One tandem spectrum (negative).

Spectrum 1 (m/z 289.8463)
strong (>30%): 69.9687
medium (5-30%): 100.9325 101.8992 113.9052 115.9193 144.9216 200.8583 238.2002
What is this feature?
Reads as inorganic or metal-containing ion. Elutes at 3.5 min. Energy setting: 21.5.

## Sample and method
Source: Solanum lycopersicum
MS platform: Thermo Q Exactive Plus Orbitrap
Study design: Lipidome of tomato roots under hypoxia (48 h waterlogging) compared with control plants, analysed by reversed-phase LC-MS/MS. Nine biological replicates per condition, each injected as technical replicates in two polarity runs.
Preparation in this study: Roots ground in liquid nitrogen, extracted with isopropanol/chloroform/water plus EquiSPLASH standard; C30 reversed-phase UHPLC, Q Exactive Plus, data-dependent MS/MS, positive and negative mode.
This injection: strain: Moneymaker; extract: isopropanol/chloroform/methanol lipid extraction; material: roots; method: C30 reversed phase, negative mode; treatment: control (no waterlogging)
Data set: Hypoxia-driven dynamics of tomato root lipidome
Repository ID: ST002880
